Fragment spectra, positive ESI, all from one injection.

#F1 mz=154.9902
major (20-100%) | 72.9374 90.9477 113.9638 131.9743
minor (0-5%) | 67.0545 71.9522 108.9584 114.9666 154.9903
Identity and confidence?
Likely inorganic or metal-containing ion. Observed at 4.9 min.

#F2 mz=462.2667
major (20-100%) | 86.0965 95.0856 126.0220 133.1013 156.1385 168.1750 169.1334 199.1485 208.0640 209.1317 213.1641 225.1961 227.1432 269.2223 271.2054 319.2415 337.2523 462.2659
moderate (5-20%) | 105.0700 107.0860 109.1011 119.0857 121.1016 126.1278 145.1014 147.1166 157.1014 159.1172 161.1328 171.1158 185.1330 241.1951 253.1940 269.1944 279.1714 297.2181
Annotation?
Tentative composition C26H40NO4S+. Observed at 4.7 min.
Peaks: 462.2659 C26H40NO4S+ (precursor); 337.2523 C24H33O+; 319.2415 C24H31+; 271.2054 C19H27O+; 269.1944 C16H29OS+; 241.1951 C18H25+; 227.1432 C16H19O+; 213.1641 C16H21+; 209.1317 C16H17+; 208.0640 C7H14NO4S+; 199.1485 C15H19+; 185.1330 C14H17+; 168.1750 C11H22N+; 161.1328 C12H17+; 159.1172 C12H15+; 157.1014 C12H13+; 156.1385 C9H18NO+; 147.1166 C11H15+; 145.1014 C11H13+; 133.1013 C10H13+; 126.1278 C8H16N+; 126.0220 C2H8NO3S+; 121.1016 C9H13+; 119.0857 C9H11+; 109.1011 C8H13+; 107.0860 C8H11+; 105.0700 C8H9+; 95.0856 C7H11+; 86.0965 C5H12N+

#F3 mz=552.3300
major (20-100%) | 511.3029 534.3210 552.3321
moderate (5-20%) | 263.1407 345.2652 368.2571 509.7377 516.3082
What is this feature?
Tentative composition C26H51NO9P+. This scan alone may not settle the call. Observed at 4.9 min.
Peaks: 552.3321 C26H51NO9P+ (precursor); 534.3210 C26H49NO8P+ loss of H2O; 516.3082 C26H47NO7P+ loss of 2 H2O; 511.3029 C24H48O9P+ loss of C2H3N; 263.1407 C12H24O4P+

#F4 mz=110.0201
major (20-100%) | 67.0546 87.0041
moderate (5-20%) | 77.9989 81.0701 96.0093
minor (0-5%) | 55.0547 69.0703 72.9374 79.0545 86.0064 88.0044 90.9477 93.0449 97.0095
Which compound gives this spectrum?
No formula scored well. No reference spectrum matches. Observed at 4.9 min.

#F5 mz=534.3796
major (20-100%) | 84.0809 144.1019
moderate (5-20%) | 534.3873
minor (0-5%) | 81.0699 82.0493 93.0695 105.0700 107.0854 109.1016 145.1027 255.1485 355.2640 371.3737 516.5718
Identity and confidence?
Tentative composition C31H52NO6+. This scan alone may not settle the call. Observed at 4.8 min.
Peaks: 144.1019 C7H14NO2+; 84.0809 C5H10N+

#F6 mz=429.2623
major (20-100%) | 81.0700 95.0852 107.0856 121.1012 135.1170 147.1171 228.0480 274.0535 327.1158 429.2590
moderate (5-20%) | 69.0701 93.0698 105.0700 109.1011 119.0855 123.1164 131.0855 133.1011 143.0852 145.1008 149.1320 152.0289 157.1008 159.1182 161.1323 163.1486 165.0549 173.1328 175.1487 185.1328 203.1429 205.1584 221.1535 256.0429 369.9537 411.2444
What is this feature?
Tentative composition C24H38NaO5+. Observed at 4.8 min.
Peaks: 429.2590 C24H38NaO5+ (precursor); 221.1535 C14H21O2+; 205.1584 C14H21O+; 203.1429 C14H19O+; 185.1328 C14H17+; 175.1487 C13H19+; 173.1328 C13H17+; 165.0549 C9H9O3+; 163.1486 C12H19+; 161.1323 C12H17+; 157.1008 C12H13+; 149.1320 C11H17+; 147.1171 C11H15+; 145.1008 C11H13+; 143.0852 C11H11+; 135.1170 C10H15+; 133.1011 C10H13+; 131.0855 C10H11+; 123.1164 C9H15+; 121.1012 C9H13+; 119.0855 C9H11+; 109.1011 C8H13+; 107.0856 C8H11+; 105.0700 C8H9+; 95.0852 C7H11+; 93.0698 C7H9+; 81.0700 C6H9+; 69.0701 C5H9+

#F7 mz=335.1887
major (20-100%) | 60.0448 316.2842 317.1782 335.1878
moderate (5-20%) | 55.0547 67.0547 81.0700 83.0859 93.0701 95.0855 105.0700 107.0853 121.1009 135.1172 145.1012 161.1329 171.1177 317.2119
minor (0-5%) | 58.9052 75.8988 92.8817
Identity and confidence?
Tentative composition C19H28ClN2O+. This scan alone may not settle the call. Observed at 4.8 min.
Peaks: 335.1878 C19H28ClN2O+ (precursor); 317.1782 C19H26ClN2+ loss of H2O; 171.1177 C13H15+; 161.1329 C12H17+; 145.1012 C11H13+; 135.1172 C10H15+; 121.1009 C9H13+; 107.0853 C8H11+; 105.0700 C8H9+; 95.0855 C7H11+; 93.0701 C7H9+; 83.0859 C6H11+; 81.0700 C6H9+; 67.0547 C5H7+; 60.0448 C2H6NO+; 55.0547 C4H7+

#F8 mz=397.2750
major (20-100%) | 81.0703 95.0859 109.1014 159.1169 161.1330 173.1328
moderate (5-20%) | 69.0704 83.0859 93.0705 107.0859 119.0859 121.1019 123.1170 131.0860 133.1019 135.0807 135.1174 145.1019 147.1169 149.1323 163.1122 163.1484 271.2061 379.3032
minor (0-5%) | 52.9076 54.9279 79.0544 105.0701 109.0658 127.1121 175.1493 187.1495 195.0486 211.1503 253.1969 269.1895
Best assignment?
Fragments with one fitting formula: 173.1328 C13H17+, 163.1484 C12H19+, 163.1122 C11H15O+, 161.1330 C12H17+, 159.1169 C12H15+, 149.1323 C11H17+, 147.1169 C11H15+, 145.1019 C11H13+, 135.1174 C10H15+, 135.0807 C9H11O+, 133.1019 C10H13+, 131.0860 C10H11+, 123.1170 C9H15+, 121.1019 C9H13+, 119.0859 C9H11+, 109.1014 C8H13+, 107.0859 C8H11+, 95.0859 C7H11+, 93.0705 C7H9+, 83.0859 C6H11+, 81.0703 C6H9+, 69.0704 C5H9+. Candidate ion formulas, none certain: C26H37O3+ (score 0.42, explains 97%). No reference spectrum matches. Observed at 4.8 min.

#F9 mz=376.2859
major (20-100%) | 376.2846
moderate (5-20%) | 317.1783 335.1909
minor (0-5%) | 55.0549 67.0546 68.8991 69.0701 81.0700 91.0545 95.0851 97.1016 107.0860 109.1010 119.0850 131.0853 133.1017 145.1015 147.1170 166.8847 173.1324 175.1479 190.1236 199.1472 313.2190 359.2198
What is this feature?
Tentative composition C23H38NO3+. This scan alone may not settle the call. Observed at 4.9 min.
Peaks: 376.2846 C23H38NO3+ (precursor); 190.1236 C12H16NO+; 175.1479 C13H19+; 173.1324 C13H17+; 147.1170 C11H15+; 145.1015 C11H13+; 133.1017 C10H13+; 131.0853 C10H11+; 119.0850 C9H11+; 109.1010 C8H13+; 107.0860 C8H11+; 97.1016 C7H13+; 95.0851 C7H11+; 91.0545 C7H7+; 81.0700 C6H9+; 69.0701 C5H9+; 67.0546 C5H7+; 55.0549 C4H7+

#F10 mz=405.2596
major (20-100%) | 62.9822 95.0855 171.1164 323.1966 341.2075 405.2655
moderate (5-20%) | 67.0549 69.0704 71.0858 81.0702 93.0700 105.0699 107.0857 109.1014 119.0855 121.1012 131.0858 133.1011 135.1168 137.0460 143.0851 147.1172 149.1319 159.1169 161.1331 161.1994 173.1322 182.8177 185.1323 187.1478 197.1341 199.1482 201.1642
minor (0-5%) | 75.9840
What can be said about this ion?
Fragments with one fitting formula: 173.1322 C13H17+, 171.1164 C13H15+, 161.1331 C12H17+, 159.1169 C12H15+, 149.1319 C11H17+, 147.1172 C11H15+, 143.0851 C11H11+, 137.0460 C5H5N4O+, 135.1168 C10H15+, 133.1011 C10H13+, 131.0858 C10H11+, 121.1012 C9H13+, 119.0855 C9H11+, 109.1014 C8H13+, 107.0857 C8H11+, 105.0699 C8H9+, 95.0855 C7H11+, 93.0700 C7H9+, 81.0702 C6H9+, 71.0858 C5H11+, 69.0704 C5H9+, 67.0549 C5H7+. No formula scored well. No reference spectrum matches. Observed at 4.7 min.

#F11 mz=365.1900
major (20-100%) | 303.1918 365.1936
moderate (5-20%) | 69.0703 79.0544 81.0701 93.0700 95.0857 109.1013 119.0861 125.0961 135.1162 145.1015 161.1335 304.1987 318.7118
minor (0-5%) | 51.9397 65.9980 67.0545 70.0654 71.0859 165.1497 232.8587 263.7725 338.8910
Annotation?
Fragments with one fitting formula: 145.1015 C11H13+, 135.1162 C10H15+, 125.0961 C8H13O+, 119.0861 C9H11+, 109.1013 C8H13+, 95.0857 C7H11+, 93.0700 C7H9+, 81.0701 C6H9+, 79.0544 C6H7+, 71.0859 C5H11+, 70.0654 C4H8N+, 69.0703 C5H9+, 67.0545 C5H7+. No formula scored well. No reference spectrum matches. Observed at 4.7 min.

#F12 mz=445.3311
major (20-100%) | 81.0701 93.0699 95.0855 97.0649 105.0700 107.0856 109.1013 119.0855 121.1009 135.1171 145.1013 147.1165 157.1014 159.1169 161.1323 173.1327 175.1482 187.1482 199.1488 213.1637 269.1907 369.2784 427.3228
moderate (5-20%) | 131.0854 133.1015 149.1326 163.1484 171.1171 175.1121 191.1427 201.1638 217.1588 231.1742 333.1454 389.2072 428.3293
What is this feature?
Ion C28H45O4+, likely [M+H]+ of C28H44O4; structure open. Observed at 4.9 min.
Peaks: 369.2784 C25H37O2+ loss of C3H8O2; 269.1907 C19H25O+; 231.1742 C16H23O+; 217.1588 C15H21O+; 213.1637 C16H21+; 201.1638 C15H21+; 199.1488 C15H19+; 191.1427 C13H19O+; 187.1482 C14H19+; 175.1482 C13H19+; 175.1121 C12H15O+; 173.1327 C13H17+; 171.1171 C13H15+; 163.1484 C12H19+; 161.1323 C12H17+; 159.1169 C12H15+; 157.1014 C12H13+; 149.1326 C11H17+; 147.1165 C11H15+; 145.1013 C11H13+; 135.1171 C10H15+; 133.1015 C10H13+; 131.0854 C10H11+; 121.1009 C9H13+; 119.0855 C9H11+; 109.1013 C8H13+; 107.0856 C8H11+; 105.0700 C8H9+; 97.0649 C6H9O+; 95.0855 C7H11+; 93.0699 C7H9+; 81.0701 C6H9+

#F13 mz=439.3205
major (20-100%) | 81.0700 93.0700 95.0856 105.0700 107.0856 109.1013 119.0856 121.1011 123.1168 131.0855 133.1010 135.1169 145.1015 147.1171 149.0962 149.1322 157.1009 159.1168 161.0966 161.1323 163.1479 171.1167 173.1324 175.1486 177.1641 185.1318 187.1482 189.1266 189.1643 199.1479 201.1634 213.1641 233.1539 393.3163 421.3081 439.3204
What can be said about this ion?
Losses from the precursor: CH2O2 to 393.3163. Fragments with one fitting formula: 173.1324 C13H17+, 171.1167 C13H15+, 163.1479 C12H19+, 161.1323 C12H17+, 159.1168 C12H15+, 157.1009 C12H13+, 149.1322 C11H17+, 149.0962 C10H13O+, 147.1171 C11H15+, 145.1015 C11H13+, 135.1169 C10H15+, 133.1010 C10H13+, 131.0855 C10H11+, 123.1168 C9H15+, 121.1011 C9H13+, 119.0856 C9H11+, 109.1013 C8H13+, 107.0856 C8H11+, 105.0700 C8H9+, 95.0856 C7H11+, 93.0700 C7H9+, 81.0700 C6H9+. No formula scored well. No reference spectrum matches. Observed at 4.9 min.

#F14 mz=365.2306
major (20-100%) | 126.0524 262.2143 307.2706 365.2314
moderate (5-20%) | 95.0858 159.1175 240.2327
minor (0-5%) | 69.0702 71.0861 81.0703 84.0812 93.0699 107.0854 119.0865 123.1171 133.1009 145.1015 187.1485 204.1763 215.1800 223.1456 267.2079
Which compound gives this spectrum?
Fragments with one fitting formula: 159.1175 C12H15+, 145.1015 C11H13+, 133.1009 C10H13+, 123.1171 C9H15+, 107.0854 C8H11+, 95.0858 C7H11+, 93.0699 C7H9+, 84.0812 C5H10N+, 81.0703 C6H9+, 71.0861 C5H11+, 69.0702 C5H9+. No formula scored well. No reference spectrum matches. Observed at 4.9 min.

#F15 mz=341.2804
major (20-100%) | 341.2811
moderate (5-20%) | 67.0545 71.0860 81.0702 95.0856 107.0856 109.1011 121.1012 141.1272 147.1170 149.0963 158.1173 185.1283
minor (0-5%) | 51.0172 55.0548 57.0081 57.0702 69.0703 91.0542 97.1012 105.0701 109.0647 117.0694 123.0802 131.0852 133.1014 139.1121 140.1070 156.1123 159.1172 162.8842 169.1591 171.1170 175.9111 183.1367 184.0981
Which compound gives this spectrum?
Tentative composition C19H37N2O3+. This scan alone may not settle the call. Observed at 4.8 min.
Peaks: 341.2811 C19H37N2O3+ (precursor); 185.1283 C9H17N2O2+; 171.1170 C13H15+; 169.1591 C11H21O+; 159.1172 C12H15+; 158.1173 C8H16NO2+; 149.0963 C10H13O+; 147.1170 C11H15+; 141.1272 C9H17O+; 140.1070 C8H14NO+; 139.1121 C9H15O+; 133.1014 C10H13+; 131.0852 C10H11+; 123.0802 C8H11O+; 121.1012 C9H13+; 117.0694 C9H9+; 109.1011 C8H13+; 109.0647 C7H9O+; 107.0856 C8H11+; 105.0701 C8H9+; 97.1012 C7H13+; 95.0856 C7H11+; 91.0542 C7H7+; 81.0702 C6H9+; 71.0860 C5H11+; 69.0703 C5H9+; 67.0545 C5H7+; 57.0702 C4H9+; 55.0548 C4H7+

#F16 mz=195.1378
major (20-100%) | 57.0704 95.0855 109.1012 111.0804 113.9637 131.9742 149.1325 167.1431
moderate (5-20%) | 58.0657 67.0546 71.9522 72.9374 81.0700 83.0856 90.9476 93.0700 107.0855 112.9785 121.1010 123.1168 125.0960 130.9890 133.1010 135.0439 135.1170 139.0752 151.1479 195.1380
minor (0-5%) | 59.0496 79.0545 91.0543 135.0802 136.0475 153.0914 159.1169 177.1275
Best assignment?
Ion C12H19O2+, likely [M+H]+ of C12H18O2; structure open. Observed at 4.8 min.
Peaks: 195.1380 C12H19O2+ (precursor); 177.1275 C12H17O+ loss of H2O; 167.1431 C11H19O+ loss of CO; 153.0914 C9H13O2+ loss of C3H6; 151.1479 C11H19+ loss of CO2; 149.1325 C11H17+ loss of CH2O2; 139.0752 C8H11O2+ loss of C4H8; 135.1170 C10H15+ loss of C2H4O2; 133.1010 C10H13+ loss of C2H6O2; 125.0960 C8H13O+ loss of C4H6O; 123.1168 C9H15+ loss of C3H4O2; 121.1010 C9H13+ loss of C3H6O2; 111.0804 C7H11O+ loss of C5H8O; 109.1012 C8H13+ loss of C4H6O2; 107.0855 C8H11+ loss of C4H8O2; 95.0855 C7H11+; 93.0700 C7H9+; 83.0856 C6H11+; 81.0700 C6H9+; 67.0546 C5H7+; 59.0496 C3H7O+; 57.0704 C4H9+

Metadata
Source: Mus musculus
MS platform: Q Exactive
Study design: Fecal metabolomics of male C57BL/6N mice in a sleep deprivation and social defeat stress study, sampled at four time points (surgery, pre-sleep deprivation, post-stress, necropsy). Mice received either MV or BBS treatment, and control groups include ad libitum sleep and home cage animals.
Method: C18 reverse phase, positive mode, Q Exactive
Latitude and longitude as deposited: 42.06 N, 87.67 W
Treatment: MV
Sleep: sleep deprivation
Time: pre sleep deprivation
Strain: C57BL/6N
Material: stool
Extract: methanol-water (1:1)
Dataset: ONR Primary - Stool
Keywords: sleep, GNPS, ONR, Stool, Metabolomics
